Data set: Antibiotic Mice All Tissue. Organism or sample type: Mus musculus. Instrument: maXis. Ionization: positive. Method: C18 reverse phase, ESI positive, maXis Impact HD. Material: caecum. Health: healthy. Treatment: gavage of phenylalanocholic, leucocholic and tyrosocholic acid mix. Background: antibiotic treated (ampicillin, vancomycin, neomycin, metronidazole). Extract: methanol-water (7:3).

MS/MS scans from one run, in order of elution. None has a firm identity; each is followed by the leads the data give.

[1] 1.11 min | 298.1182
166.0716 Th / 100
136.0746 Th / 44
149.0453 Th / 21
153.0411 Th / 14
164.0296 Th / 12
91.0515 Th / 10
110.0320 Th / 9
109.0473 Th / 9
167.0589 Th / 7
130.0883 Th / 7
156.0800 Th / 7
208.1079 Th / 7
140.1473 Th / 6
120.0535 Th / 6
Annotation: Fragments with one fitting formula: 156.0800 C11H10N+. No formula scored well. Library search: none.

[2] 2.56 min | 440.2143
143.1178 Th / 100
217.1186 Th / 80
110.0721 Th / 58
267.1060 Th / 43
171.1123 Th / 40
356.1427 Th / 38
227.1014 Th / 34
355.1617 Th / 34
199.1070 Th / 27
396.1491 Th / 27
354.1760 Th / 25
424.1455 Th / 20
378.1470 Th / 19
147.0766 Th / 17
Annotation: No formula scored well. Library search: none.

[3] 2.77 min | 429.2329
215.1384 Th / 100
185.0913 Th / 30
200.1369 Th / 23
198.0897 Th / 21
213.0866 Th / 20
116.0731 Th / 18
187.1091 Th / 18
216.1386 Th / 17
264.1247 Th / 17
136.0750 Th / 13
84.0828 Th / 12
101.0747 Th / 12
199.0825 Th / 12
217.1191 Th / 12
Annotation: Best ion formula, uncertain: C19H33N4O7+. A better scan would help confirm this. Estimated probability 0.74.
Annotated peaks: 136.0750: C8H10NO+; 185.0913: C8H13N2O3+; 198.0897: C11H10N4+•; 199.0825: C7H11N4O3+; 213.0866: C9H13N2O4+; 215.1384: C10H19N2O3+; 216.1386: C14H18NO+; 217.1191: C9H17N2O4+; 264.1247: C17H16N2O+•

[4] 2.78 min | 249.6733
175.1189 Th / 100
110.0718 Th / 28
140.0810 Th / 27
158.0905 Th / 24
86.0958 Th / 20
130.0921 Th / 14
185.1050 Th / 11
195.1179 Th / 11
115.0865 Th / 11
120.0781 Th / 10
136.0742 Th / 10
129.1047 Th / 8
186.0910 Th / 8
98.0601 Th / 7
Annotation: No formula scored well. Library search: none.

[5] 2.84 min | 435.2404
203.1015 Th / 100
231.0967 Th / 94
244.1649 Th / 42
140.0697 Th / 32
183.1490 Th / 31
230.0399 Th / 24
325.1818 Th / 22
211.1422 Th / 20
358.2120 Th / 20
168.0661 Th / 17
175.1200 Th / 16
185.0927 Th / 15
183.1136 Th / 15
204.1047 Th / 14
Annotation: Reads as magnesium adduct ion (MgC15H38N3O8Na+). Estimated probability 0.59.

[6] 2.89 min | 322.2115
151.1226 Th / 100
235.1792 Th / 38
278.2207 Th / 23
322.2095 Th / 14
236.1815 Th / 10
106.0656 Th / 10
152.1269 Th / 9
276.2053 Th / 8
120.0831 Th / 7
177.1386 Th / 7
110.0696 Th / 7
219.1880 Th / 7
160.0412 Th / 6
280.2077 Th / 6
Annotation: C17H28N3O3+; most likely C17H27N3O3 as [M+H]+. No structure assigned. A better scan would help confirm this. Estimated probability 0.75.
Annotated peaks: 106.0656: C7H8N+; 151.1226: C9H15N2+; 177.1386: C11H17N2+; 235.1792: C14H23N2O+ (C3H5NO2 lost); 276.2053: C16H26N3O+ (CH2O2 lost); 322.2095: precursor

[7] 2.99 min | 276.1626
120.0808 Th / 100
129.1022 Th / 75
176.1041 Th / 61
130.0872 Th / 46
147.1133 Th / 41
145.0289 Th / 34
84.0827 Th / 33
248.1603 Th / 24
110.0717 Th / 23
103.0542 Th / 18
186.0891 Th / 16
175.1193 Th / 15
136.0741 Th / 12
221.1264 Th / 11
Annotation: No formula scored well. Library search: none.

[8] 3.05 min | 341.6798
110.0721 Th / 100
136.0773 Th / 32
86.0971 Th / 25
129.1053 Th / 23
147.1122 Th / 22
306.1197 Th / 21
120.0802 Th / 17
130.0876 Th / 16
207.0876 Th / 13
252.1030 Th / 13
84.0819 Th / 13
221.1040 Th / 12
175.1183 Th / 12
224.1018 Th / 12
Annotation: Fragments with one fitting formula: 120.0802 C8H10N+, 86.0971 C5H12N+. Commonly read as 120.0802 (phenylalanine immonium), 86.0971 (leucine or isoleucine immonium), though other structures fit. No formula scored well. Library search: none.
